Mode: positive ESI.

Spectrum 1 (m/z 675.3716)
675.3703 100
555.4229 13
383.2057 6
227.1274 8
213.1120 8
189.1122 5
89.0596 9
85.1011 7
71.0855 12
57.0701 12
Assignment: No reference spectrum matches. Formula: undetermined. Fragments with one fitting formula: 89.0596 C4H9O2+, 85.1011 C6H13+, 71.0855 C5H11+, 57.0701 C4H9+. Often a marker: 89.0596 (polyethylene glycol unit); isomers are possible. tR 538 s.

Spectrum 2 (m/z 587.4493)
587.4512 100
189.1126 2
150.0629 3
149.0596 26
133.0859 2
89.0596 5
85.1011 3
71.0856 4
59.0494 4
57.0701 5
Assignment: Likely formula C31H64O8 ([M+Na]+, ion C31H64NaO8+). Likely class: Organooxygen compounds. Another ion of the same compound would help confirm this. tR 536 s.
Peak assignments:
- m/z 587.4512 precursor
- m/z 189.1126 C9H17O4+
- m/z 149.0596 C9H9O2+
- m/z 85.1011 C6H13+
- m/z 71.0856 C5H11+
- m/z 59.0494 C3H7O+
- m/z 57.0701 C4H9+

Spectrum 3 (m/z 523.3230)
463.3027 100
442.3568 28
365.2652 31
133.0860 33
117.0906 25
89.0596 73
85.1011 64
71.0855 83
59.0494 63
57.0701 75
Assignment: Likely formula C27H48O8 ([M+Na]+, ion C27H48NaO8+). This scan alone may not settle the call. tR 524 s.
Ranked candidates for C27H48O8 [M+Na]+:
- 2,3-diacetyloxypropyl 12-acetyloxyoctadecanoate, CCCCCCC(CCCCCCCCCCC(=O)OCC(COC(C)=O)OC(C)=O)OC(C)=O, p=8%
- CCCCCCCC(CCCCCCCCCC(=O)OCC(COC(C)=O)OC(C)=O)OC(C)=O, p=4%
- other, p=88%
Peak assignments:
- m/z 463.3027 C25H44NaO6+ loss of C2H4O2
- m/z 365.2652 C20H38NaO4+
- m/z 117.0906 C6H13O2+
- m/z 85.1011 C6H13+
- m/z 71.0855 C5H11+
- m/z 59.0494 C3H7O+
- m/z 57.0701 C4H9+

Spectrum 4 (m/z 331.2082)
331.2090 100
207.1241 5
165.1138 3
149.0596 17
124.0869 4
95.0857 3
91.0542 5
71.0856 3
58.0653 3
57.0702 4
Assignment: Best ion formula, uncertain: C13H27N6O4+. The call may need more than this one scan. tR 538 s.
Peak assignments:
- m/z 331.2090 precursor
- m/z 207.1241 C10H15N4O+
- m/z 165.1138 C8H13N4+
- m/z 149.0596 C9H9O2+
- m/z 124.0869 C6H10N3+
- m/z 95.0857 C7H11+
- m/z 91.0542 C7H7+
- m/z 71.0856 C5H11+
- m/z 58.0653 C3H8N+
- m/z 57.0702 C4H9+

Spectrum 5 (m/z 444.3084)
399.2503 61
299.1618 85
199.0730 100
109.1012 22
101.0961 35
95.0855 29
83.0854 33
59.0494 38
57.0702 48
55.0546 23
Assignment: Likely formula C20H43O7P ([M+NH4]+, ion C20H47NO7P+). tR 529 s.
Peak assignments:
- m/z 399.2503 C18H40O7P+ loss of C2H7N
- m/z 299.1618 C12H28O6P+
- m/z 199.0730 C6H16O5P+
- m/z 109.1012 C8H13+
- m/z 101.0961 C6H13O+
- m/z 95.0855 C7H11+
- m/z 83.0854 C6H11+
- m/z 59.0494 C3H7O+
- m/z 57.0702 C4H9+
- m/z 55.0546 C4H7+

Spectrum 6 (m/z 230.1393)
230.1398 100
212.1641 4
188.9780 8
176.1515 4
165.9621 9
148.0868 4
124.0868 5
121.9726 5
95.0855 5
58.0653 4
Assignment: Best ion formula, uncertain: C12H16N5+. This scan alone may not settle the call. tR 533 s.

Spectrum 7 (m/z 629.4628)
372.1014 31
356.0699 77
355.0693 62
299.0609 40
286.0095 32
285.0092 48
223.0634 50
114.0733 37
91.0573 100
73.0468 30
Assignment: Ion formula C35H65O9+; adduct and structure open. This scan alone may not settle the call. Much of the strong signal is not assigned to this ion. tR 541 s.

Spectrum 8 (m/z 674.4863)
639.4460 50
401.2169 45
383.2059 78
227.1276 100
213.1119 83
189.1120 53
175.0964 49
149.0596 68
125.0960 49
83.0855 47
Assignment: Best ion formula, uncertain: C36H68NO10+. tR 533 s.
Peak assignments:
- m/z 639.4460 C36H63O9+ loss of H2O + NH3
- m/z 401.2169 C20H33O8+
- m/z 227.1276 C12H19O4+
- m/z 213.1119 C11H17O4+
- m/z 189.1120 C9H17O4+
- m/z 175.0964 C8H15O4+
- m/z 149.0596 C9H9O2+
- m/z 125.0960 C8H13O+
- m/z 83.0855 C6H11+

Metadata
Source given for the study: built environment
MS platform: Q Exactive
Sample metadata: material: linoleum surface swab; extract: 50% ethanol; method: C18 positive ESI Q Exactive Plus; surface location: elevatorFloor; setting: research building
Project: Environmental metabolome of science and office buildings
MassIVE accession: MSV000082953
